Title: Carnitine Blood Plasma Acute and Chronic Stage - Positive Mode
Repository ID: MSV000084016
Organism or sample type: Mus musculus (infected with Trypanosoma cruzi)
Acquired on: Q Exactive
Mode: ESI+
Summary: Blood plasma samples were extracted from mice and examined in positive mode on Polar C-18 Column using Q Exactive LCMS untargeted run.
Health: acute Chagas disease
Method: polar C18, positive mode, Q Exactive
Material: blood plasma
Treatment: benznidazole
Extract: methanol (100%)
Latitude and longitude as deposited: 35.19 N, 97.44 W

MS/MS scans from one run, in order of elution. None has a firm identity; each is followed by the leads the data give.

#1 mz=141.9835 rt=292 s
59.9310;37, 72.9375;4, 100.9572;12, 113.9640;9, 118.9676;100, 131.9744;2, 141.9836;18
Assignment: Likely inorganic or metal-containing ion.

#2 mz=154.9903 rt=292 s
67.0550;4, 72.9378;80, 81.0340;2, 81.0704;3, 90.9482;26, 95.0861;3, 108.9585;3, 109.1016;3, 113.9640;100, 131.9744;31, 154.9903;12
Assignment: Likely inorganic or metal-containing ion.

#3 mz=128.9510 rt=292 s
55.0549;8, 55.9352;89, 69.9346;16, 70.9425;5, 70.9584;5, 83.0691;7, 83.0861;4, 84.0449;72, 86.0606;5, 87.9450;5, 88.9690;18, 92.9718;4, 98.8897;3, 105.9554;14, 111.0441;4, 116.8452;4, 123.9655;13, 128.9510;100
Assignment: Likely inorganic or metal-containing ion.

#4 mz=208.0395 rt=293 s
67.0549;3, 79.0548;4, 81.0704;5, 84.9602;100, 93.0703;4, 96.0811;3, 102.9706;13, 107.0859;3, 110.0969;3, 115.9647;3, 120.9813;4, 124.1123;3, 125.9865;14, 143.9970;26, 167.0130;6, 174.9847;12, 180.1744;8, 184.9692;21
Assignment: Reads as calcium adduct ion (CaC7H10N3O2+).

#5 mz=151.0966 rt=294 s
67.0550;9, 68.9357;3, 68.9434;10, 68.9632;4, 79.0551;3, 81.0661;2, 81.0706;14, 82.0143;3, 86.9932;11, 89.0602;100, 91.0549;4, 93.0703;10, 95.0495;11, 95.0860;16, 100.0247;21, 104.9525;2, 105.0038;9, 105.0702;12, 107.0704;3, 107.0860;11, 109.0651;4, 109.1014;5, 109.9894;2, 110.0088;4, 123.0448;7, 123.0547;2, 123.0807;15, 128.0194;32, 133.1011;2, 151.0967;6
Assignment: [M+H]+ of C6H14O4, probably Triethylene glycol, OCCOCCOCCO.

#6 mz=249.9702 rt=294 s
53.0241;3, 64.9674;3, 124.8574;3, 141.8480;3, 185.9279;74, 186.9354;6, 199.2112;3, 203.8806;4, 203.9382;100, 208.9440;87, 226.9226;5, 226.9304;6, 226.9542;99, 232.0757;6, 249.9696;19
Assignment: Likely inorganic or metal-containing ion.

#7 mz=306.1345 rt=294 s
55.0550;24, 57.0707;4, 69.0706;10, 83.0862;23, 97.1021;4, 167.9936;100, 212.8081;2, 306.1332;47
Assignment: Tentative composition C17H24NS2+.
Peak formulas, by exact mass: 55.0550: C4H7+; 57.0707: C4H9+; 69.0706: C5H9+; 83.0862: C6H11+; 97.1021: C7H13+; 167.9936: C7H6NS2+; 306.1332: C17H24NS2+ precursor

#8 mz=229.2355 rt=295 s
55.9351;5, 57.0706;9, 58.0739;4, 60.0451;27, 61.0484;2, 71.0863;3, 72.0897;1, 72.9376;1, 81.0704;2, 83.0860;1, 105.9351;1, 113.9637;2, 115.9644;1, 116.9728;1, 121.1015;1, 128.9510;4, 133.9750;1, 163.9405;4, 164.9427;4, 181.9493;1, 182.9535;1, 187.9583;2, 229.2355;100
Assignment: C14H30NO+; most likely C14H29NO as [M+H]+. No structure assigned. What was isolated is the M+1 isotope of that ion.

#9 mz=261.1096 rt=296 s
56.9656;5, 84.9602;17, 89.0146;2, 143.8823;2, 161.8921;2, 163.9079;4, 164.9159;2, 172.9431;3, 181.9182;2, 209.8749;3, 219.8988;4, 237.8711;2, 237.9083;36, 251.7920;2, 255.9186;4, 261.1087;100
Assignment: Likely inorganic or metal-containing ion.

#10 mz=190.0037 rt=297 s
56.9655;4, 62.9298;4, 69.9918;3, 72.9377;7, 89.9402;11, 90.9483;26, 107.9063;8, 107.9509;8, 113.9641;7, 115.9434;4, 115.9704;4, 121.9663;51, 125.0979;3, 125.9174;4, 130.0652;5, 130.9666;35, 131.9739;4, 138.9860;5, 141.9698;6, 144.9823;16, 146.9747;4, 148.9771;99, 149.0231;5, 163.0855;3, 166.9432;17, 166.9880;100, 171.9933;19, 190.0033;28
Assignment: Likely inorganic or metal-containing ion.

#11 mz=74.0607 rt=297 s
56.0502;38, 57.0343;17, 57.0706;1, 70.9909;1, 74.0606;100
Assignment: Tentative composition C3H8NO+.
Chance of each structure for C3H7NO [M+H]+: 2-aminoprop-2-en-1-ol, C=C(N)CO 0.15; N-Methylacetamide, CNC(C)=O 0.11; Propanamide, CCC(N)=O 0.09; 3-aminoprop-2-en-1-ol, NC=CCO 0.08; Aminoacetone, CC(=O)CN 0.07; something else 0.50
Peak formulas, by exact mass: 56.0502: C3H6N+ (loss of H2O); 57.0343: C3H5O+ (loss of NH3); 74.0606: C3H8NO+ precursor

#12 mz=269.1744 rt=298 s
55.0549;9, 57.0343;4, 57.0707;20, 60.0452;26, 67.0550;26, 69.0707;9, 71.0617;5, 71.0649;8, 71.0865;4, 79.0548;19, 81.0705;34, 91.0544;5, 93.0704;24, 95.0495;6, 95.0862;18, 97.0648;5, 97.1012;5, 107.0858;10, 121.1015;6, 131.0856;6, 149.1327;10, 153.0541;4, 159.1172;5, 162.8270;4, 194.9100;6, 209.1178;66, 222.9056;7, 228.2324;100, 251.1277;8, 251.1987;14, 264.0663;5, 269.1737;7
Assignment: Tentative composition C15H25O4+. The call may need more than this one scan.
Peak formulas, by exact mass: 55.0549: C4H7+; 57.0343: C3H5O+; 57.0707: C4H9+; 67.0550: C5H7+; 69.0707: C5H9+; 71.0865: C5H11+; 79.0548: C6H7+; 81.0705: C6H9+; 91.0544: C7H7+; 93.0704: C7H9+; 95.0495: C6H7O+; 95.0862: C7H11+; 97.0648: C6H9O+; 97.1012: C7H13+; 107.0858: C8H11+; 121.1015: C9H13+; 131.0856: C10H11+; 149.1327: C11H17+; 153.0541: C8H9O3+; 159.1172: C12H15+; 209.1178: C12H17O3+ (loss of C3H8O); 269.1737: C15H25O4+ precursor

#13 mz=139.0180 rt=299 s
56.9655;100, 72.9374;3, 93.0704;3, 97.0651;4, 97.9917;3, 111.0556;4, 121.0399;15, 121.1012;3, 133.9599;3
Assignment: Reads as calcium adduct ion (CaC4H7N2O+).

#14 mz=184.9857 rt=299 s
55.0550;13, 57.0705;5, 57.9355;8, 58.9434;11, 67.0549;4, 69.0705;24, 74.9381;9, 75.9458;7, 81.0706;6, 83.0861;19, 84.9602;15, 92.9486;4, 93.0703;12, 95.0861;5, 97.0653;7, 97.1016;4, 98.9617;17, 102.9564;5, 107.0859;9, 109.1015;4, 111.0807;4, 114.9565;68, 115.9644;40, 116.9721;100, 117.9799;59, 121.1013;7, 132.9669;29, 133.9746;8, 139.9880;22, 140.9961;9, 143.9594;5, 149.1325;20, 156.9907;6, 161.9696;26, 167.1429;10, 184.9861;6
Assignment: Likely inorganic or metal-containing ion.

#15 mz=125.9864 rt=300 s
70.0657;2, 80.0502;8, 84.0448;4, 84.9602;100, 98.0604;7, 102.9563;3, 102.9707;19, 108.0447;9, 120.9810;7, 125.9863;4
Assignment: Reads as calcium adduct ion (CaC3H4NO2+).

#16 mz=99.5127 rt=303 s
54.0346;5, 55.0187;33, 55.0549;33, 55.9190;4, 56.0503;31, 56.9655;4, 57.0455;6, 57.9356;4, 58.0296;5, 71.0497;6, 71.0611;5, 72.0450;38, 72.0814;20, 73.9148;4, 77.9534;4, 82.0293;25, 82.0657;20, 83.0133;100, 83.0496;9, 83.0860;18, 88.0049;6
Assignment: Not annotated.
